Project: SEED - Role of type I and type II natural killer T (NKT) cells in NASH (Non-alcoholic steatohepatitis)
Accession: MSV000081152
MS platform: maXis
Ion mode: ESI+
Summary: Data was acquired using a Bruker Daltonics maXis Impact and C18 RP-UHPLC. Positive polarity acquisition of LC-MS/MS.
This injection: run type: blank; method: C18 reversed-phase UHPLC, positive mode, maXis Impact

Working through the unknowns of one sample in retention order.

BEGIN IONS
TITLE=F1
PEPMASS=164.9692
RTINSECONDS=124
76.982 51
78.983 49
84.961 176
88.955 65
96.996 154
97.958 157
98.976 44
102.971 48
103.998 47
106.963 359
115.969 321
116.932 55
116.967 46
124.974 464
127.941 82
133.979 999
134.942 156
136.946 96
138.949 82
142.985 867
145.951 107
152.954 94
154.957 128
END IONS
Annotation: Reads as inorganic or metal-containing ion. Confidence 0.80.

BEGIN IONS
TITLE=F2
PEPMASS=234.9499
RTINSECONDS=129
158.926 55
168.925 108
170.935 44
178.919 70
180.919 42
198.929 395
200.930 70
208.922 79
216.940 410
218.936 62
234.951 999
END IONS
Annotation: Reads as inorganic or metal-containing ion. Confidence 0.80.

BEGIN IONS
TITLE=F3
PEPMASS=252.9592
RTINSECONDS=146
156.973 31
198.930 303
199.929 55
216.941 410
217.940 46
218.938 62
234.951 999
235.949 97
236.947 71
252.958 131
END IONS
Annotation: Reads as inorganic or metal-containing ion. Confidence 0.80.

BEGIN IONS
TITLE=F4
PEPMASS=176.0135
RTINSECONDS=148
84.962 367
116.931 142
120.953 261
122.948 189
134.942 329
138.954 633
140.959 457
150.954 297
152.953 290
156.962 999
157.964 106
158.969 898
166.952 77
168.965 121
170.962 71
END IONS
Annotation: Reads as inorganic or metal-containing ion. Confidence 0.80.

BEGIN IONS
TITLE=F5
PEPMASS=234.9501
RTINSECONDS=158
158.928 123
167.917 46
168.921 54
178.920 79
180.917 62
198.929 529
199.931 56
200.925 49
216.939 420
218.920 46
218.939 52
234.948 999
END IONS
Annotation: Reads as inorganic or metal-containing ion. Confidence 0.80.

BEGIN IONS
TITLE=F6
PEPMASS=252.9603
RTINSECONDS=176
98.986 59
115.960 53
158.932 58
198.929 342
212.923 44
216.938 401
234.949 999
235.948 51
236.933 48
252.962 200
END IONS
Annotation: Reads as inorganic or metal-containing ion. Confidence 0.80.

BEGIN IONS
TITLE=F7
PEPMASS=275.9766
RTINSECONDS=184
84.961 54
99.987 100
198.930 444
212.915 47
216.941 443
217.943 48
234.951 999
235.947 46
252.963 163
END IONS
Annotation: Reads as inorganic or metal-containing ion. Confidence 0.80.

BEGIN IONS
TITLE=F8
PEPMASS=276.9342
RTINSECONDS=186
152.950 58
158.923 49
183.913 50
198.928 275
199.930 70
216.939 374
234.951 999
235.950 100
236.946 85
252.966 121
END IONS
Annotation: Reads as inorganic or metal-containing ion. Confidence 0.80.

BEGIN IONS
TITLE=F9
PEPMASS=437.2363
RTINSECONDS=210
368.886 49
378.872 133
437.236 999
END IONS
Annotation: Ion formula probably C18H38NaO10+. Another ion of the same compound would help confirm this.

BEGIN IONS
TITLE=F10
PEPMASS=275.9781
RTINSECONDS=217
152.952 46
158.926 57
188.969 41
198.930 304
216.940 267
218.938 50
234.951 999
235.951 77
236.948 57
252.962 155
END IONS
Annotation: Reads as inorganic or metal-containing ion. Confidence 0.80.

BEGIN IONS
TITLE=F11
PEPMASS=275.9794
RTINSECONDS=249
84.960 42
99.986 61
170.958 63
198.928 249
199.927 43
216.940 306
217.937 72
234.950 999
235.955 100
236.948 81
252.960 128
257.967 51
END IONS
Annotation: Reads as inorganic or metal-containing ion. Confidence 0.80.

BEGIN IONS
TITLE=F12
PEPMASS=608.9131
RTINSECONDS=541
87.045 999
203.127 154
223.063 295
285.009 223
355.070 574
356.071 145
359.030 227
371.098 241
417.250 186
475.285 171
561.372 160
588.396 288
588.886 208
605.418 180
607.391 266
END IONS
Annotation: Reads as siloxane background ion. Confidence 0.95.

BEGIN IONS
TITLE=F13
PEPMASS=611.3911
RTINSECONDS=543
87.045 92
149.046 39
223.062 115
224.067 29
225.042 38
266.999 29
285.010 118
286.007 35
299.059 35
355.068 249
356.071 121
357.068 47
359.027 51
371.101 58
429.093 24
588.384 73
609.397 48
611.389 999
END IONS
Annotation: Reads as siloxane background ion. This scan alone may not settle the call. Confidence 0.93.

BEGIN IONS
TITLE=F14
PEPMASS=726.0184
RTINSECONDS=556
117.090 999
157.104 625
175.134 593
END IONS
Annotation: Ion formula probably C26H30Br2N7O4S2+. This scan alone may not settle the call. Confidence 0.81.
Peak assignments: 175.134 C9H19O3+; 157.104 C9H17S+; 117.090 C6H13O2+

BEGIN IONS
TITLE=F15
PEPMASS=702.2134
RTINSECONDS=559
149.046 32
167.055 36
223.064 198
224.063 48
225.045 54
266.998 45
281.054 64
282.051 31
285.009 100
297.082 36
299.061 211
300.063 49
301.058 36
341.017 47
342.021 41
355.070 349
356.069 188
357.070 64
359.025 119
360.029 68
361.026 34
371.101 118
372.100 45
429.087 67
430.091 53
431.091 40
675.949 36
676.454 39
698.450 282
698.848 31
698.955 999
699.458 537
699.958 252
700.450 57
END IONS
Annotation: Reads as siloxane background ion. This scan alone may not settle the call. Confidence 0.93.

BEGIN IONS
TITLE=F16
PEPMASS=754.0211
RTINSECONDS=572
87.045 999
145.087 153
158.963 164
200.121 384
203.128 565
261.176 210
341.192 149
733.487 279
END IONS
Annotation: No annotation.
